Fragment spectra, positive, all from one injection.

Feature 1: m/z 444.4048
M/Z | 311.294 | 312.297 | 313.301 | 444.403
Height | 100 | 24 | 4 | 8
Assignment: Best ion formula, uncertain: C26H54NO4+. Confidence 0.68. Retention 8.9 min.
Structure candidates for C26H54NO4 [M]+, most likely first: CCCCCCCCCCCCCCCCCC(=O)OCC[N+](C)(C)CCOCCO (in silico): 11%; not listed: 89%
Peak assignments: m/z 444.403 C26H54NO4+ (precursor); m/z 311.294 C20H39O2+

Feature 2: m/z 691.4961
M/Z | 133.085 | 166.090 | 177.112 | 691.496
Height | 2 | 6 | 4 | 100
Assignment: Likely formula C35H72O11 ([M+Na]+, ion C35H72NaO11+). This ion alone may not settle the call. Confidence 0.77. Retention 9.9 min.
Peak assignments: m/z 691.496 C35H72NaO11+ (precursor); m/z 177.112 C8H17O4+; m/z 133.085 C6H13O3+

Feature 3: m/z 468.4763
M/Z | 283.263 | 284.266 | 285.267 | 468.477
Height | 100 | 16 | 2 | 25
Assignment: Likely formula C30H62NO2 ([M]+, ion C30H62NO2+). Likely class: Fatty Acyls. Confidence 0.83. Retention 10.2 min.
Structure candidates for C30H62NO2 [M]+, most likely first: CCCCCCCCCCCCCCCC(=O)OCC[N+](C)(C)CCCCCCCCCC (in silico): 12%; tributyl(2-hexadecanoyloxyethyl)azanium, CCCCCCCCCCCCCCCC(=O)OCC[N+](CCCC)(CCCC)CCCC: 11%; not listed: 77%
Peak assignments: m/z 468.477 C30H62NO2+ (precursor); m/z 283.263 C18H35O2+

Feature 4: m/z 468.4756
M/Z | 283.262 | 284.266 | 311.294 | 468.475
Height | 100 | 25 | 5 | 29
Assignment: Likely formula C30H62NO2 ([M]+, ion C30H62NO2+). Likely class: Fatty Acyls. Confidence 0.83. Retention 10.3 min.
Structure candidates for C30H62NO2 [M]+, most likely first: CCCCCCCCCCCCCCCC(=O)OCC[N+](C)(C)CCCCCCCCCC (in silico): 12%; tributyl(2-hexadecanoyloxyethyl)azanium, CCCCCCCCCCCCCCCC(=O)OCC[N+](CCCC)(CCCC)CCCC: 11%; not listed: 77%
Peak assignments: m/z 468.475 C30H62NO2+ (precursor); m/z 311.294 C20H39O2+; m/z 283.262 C18H35O2+

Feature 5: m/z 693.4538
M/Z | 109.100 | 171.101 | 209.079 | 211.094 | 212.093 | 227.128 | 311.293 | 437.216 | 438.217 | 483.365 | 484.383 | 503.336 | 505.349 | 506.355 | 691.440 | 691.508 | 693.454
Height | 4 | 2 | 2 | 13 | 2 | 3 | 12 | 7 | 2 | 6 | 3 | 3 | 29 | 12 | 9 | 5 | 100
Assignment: Best ion formula, uncertain: C37H66NaO10+. Retention 10.9 min.
Peak assignments: m/z 693.454 C37H66NaO10+ (precursor); m/z 503.336 C28H48NaO6+; m/z 437.216 C21H34NaO8+; m/z 311.293 C20H39O2+; m/z 171.101 C9H15O3+

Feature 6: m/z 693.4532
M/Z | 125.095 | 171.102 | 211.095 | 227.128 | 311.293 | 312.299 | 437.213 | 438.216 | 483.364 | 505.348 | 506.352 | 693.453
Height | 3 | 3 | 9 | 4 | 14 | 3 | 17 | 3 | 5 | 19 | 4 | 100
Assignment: Best ion formula, uncertain: C37H66NaO10+. Retention 11.0 min.
Peak assignments: m/z 693.453 C37H66NaO10+ (precursor); m/z 437.213 C21H34NaO8+; m/z 311.293 C20H39O2+; m/z 171.102 C9H15O3+

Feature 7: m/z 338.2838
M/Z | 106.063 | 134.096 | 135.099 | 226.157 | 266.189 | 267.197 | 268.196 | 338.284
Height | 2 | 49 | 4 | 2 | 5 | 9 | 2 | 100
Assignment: [M+H]+ of C24H35N, probably CC(C)(C)CC(C)(C)c1ccc(Nc2ccc(C(C)(C)C)cc2)cc1. Likely class: Benzene and substituted derivatives. Confidence 0.75. Retention 11.0 min.
Structure candidates for C24H35N [M+H]+, most likely first: CC(C)(C)CC(C)(C)c1ccc(Nc2ccc(C(C)(C)C)cc2)cc1: 75%; not listed: 25%
Peak assignments: m/z 338.284 C24H36N+ (precursor); m/z 266.189 C19H24N+ (*C(C)(C)c1ccc(Nc2ccc(C(C)(C)C)cc2)cc1); m/z 134.096 C9H12N+

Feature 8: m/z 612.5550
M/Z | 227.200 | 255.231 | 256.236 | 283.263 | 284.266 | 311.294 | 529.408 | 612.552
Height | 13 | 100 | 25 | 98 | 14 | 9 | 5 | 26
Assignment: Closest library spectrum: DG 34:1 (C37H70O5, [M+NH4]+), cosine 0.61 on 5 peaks; too weak to name it. Retention 11.3 min.

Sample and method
Source given for the study: Homo sapiens
Mass spectrometer: maXis
Health: no asthma
Material: child mattress dust
Project: Mattress Dust
